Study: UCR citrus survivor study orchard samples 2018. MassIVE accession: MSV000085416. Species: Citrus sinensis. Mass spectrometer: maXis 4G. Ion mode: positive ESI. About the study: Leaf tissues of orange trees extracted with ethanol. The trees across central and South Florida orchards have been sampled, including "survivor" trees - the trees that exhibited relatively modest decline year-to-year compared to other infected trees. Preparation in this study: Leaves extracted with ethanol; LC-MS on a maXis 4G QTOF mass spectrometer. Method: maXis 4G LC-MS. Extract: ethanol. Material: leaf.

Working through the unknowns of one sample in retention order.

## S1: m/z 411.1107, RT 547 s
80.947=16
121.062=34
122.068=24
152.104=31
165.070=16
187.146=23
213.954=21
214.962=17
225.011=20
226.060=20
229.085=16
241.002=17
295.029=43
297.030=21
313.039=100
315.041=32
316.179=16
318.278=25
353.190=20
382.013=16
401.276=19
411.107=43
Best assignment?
The ion is C21H25Cl2O4+. A better scan would help confirm this. Some main peaks are unassigned, so the spectrum may be mixed.

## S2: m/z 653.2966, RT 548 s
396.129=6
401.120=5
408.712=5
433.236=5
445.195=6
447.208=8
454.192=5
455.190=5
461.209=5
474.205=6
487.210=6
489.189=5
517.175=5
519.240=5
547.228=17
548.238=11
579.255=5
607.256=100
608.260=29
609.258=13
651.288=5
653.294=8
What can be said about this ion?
Best ion formula, uncertain: C37H41N4O7+.

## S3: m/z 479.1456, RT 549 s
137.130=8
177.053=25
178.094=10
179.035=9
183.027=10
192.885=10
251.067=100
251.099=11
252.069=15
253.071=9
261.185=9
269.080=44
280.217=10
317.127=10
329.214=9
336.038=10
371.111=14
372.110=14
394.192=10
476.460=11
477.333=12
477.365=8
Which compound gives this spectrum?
Best ion formula, uncertain: C28H24NaO6+. A better scan would help confirm this. (p = 0.90).
Annotated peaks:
  177.053 = C8H10NaO3+
  251.067 = C14H12NaO3+
  269.080 = C16H13O4+
  372.110 = C25H17NaO2+•

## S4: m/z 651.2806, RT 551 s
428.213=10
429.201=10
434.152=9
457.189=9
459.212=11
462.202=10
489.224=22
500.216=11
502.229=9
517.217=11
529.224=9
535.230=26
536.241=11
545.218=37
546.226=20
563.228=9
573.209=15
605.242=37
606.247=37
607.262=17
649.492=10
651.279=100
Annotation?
Best ion formula, uncertain: C37H39N4O7+. (p = 0.60).
Annotated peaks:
  429.201 = C23H29N2O6+
  457.189 = C31H25N2O2+ (C6H14N2O5 lost)
  459.212 = C24H31N2O7+ (C13H8N2 lost)
  462.202 = C26H28N3O5+ (C11H11NO2 lost)
  489.224 = C28H31N3O5+•
  500.216 = C29H30N3O5+ (C8H9NO2 lost)
  535.230 = C29H33N3O7+•
  536.241 = C34H34NO5+ (C3H5N3O2 lost)
  545.218 = C33H29N4O4+ (C4H10O3 lost)
  546.226 = C35H32NO5+ (C2H7N3O2 lost)
  563.228 = C33H31N4O5+ (C4H8O2 lost)
  651.279 = precursor

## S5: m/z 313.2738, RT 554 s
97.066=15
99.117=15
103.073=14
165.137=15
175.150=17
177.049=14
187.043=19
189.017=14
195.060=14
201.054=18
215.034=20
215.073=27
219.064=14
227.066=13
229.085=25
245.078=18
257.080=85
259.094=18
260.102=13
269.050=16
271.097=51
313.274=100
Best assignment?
The ion is C19H37O3+. A better scan would help confirm this. Some main peaks are unassigned, so the spectrum may be mixed.

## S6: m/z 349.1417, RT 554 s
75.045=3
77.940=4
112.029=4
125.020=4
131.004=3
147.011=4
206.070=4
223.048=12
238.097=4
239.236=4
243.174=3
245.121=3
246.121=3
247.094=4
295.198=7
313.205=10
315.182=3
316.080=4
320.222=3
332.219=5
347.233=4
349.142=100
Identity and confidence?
Best ion formula, uncertain: C20H22NaO4+. A better scan would help confirm this.

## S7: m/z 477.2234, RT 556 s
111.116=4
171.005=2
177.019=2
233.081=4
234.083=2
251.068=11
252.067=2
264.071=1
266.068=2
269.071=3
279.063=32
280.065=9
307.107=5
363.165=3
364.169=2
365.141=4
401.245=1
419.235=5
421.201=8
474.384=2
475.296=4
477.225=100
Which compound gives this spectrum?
Best ion formula, uncertain: C27H34NaO6+. A better scan would help confirm this.

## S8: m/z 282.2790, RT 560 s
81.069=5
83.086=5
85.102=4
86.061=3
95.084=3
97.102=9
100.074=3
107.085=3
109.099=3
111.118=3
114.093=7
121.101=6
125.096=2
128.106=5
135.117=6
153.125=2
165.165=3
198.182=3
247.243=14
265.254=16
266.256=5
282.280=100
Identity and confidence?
The ion is C18H36NO+.

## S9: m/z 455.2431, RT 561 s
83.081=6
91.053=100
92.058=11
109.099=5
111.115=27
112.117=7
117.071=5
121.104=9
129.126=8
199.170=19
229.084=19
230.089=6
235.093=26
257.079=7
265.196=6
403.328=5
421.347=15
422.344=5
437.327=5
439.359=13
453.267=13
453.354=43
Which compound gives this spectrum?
Best ion formula, uncertain: C27H35O6+. Some main peaks are unassigned, so the spectrum may be mixed.

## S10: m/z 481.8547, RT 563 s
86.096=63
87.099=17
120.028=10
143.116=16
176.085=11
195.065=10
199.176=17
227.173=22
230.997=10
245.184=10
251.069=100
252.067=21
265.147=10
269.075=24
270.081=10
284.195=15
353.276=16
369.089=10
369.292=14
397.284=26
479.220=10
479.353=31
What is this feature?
Low-mass fragments fit 86.096 C5H12N+. Commonly read as 86.096 (leucine or isoleucine immonium), though other structures fit.

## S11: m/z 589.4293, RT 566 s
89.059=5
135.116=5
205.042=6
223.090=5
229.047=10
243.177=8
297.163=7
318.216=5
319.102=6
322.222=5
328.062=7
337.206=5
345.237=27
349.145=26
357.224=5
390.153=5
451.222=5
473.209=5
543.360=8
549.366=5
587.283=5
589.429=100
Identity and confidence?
Best ion formula, uncertain: C30H62NaO9+. This ion alone may not settle the call.

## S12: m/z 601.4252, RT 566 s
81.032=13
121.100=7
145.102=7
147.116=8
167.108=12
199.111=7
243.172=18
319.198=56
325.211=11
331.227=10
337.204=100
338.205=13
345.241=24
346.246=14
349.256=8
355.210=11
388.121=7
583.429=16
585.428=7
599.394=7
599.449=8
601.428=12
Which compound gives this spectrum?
The ion is C40H57O4+. A better scan would help confirm this. Some main peaks are unassigned, so the spectrum may be mixed.

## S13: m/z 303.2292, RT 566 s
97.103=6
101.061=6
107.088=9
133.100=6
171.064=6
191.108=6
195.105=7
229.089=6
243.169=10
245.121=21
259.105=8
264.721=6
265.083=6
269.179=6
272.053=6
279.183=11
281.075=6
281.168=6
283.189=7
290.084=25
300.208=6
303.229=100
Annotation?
The ion is C18H32NaO2+. This ion alone may not settle the call.

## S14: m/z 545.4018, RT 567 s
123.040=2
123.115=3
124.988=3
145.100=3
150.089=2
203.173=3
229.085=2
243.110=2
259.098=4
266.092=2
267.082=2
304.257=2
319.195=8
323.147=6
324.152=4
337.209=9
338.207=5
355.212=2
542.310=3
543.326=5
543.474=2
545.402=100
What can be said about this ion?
Best ion formula, uncertain: C28H58NaO8+. This ion alone may not settle the call.

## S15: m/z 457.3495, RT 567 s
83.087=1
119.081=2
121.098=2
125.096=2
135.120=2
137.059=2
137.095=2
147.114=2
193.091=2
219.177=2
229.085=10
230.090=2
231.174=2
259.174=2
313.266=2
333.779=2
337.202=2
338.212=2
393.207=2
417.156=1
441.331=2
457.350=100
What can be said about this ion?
Best ion formula, uncertain: C24H50NaO6+. This ion alone may not settle the call.

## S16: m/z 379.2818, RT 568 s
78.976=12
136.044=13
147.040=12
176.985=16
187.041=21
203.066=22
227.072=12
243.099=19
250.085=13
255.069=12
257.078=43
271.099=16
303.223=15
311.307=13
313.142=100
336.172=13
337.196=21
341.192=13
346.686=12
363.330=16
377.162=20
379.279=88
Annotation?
The ion is C21H40NaO4+. This ion alone may not settle the call. Some main peaks are unassigned, so the spectrum may be mixed.

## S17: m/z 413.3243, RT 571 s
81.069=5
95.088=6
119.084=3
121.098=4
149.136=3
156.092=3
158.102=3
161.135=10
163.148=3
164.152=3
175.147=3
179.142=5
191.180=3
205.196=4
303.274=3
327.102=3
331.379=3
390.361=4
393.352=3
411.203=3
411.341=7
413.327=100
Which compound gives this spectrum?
Low-mass fragments fit 163.148 C12H19+, 81.069 C6H9+.

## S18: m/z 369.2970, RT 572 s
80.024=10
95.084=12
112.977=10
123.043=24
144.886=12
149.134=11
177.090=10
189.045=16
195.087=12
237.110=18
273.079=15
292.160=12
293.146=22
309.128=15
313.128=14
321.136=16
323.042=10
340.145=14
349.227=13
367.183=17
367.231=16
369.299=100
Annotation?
The ion is C20H42NaO4+. This ion alone may not settle the call. Some main peaks are unassigned, so the spectrum may be mixed.

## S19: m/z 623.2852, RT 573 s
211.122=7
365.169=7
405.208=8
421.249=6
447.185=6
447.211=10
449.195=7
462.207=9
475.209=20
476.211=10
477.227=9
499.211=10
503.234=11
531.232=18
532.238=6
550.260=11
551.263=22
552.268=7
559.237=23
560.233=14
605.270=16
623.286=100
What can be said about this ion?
Best ion formula, uncertain: C36H39N4O6+. A better scan would help confirm this. (p = 0.87).
Possible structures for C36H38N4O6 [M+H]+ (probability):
  COC(=O)CCC1=C(C)c2cc3[nH]c(cc4nc(cc5[nH]c(cc1n2)c(CCC(=O)OC)c5C)C(C1CO1)=C4C)c(C1CO1)c3C, p=11%
  COC(=O)CCC1=C(C)c2cc3[nH]c(cc4[nH]c(cc5nc(cc1n2)C(CCC(=O)OC)=C5C)c(C1CO1)c4C)c(C1CO1)c3C, p=11%
  COC(=O)CCc1c(C)c2cc3nc(cc4nc(cc5[nH]c(cc1[nH]2)c(CCC(=O)OC)c5C)C(CC=O)=C4C)C(CC=O)=C3C, p=6%
  not listed, p=72%
Annotated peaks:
  365.169 = C18H25N2O6+
  421.249 = C26H33N2O3+
  447.185 = C33H23N2+ (C3H16N2O6 lost)
  462.207 = C31H28NO3+ (C5H11N3O3 lost)
  477.227 = C30H29N4O2+ (C6H10O4 lost)
  499.211 = C31H31O6+ (C5H8N4 lost)
  503.234 = C33H31N2O3+ (C3H8N2O3 lost)
  550.260 = C35H36NO5+ (CH3N3O lost)
  551.263 = C33H35N4O4+ (C3H4O2 lost)
  623.286 = precursor

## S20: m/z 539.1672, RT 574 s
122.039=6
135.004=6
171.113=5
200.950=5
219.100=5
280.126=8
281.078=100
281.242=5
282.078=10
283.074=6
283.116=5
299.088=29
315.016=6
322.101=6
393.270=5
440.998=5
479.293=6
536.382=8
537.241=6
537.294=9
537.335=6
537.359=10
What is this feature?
Best ion formula, uncertain: C30H28NaO8+. (p = 0.89).
Annotated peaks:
  219.100 = C13H15O3+
  281.078 = C15H14NaO4+
  283.074 = C20H11O2+
  299.088 = C15H16NaO5+

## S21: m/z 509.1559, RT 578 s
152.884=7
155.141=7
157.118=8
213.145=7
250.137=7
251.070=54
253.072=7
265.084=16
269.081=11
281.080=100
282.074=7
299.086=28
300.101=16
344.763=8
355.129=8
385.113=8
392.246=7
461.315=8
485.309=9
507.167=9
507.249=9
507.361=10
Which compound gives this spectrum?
Best ion formula, uncertain: C29H26NaO7+. A better scan would help confirm this. (p = 0.71).
Annotated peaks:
  251.070 = C16H11O3+
  269.081 = C16H13O4+
  281.080 = C17H13O4+
  355.129 = C22H20NaO3+ (C7H6O4 lost)

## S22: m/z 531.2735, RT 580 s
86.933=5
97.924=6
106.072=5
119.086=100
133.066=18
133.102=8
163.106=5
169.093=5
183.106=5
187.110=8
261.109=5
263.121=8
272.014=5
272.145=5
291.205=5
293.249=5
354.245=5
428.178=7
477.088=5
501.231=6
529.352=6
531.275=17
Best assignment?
Best ion formula, uncertain: C29H35F4N4O+. A better scan would help confirm this. (p = 0.82).
Annotated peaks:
  133.066 = C9H9O+
  133.102 = C7H14FO+
  261.109 = C16H15F2O+
  291.205 = C15H26F3N2+
  531.275 = precursor
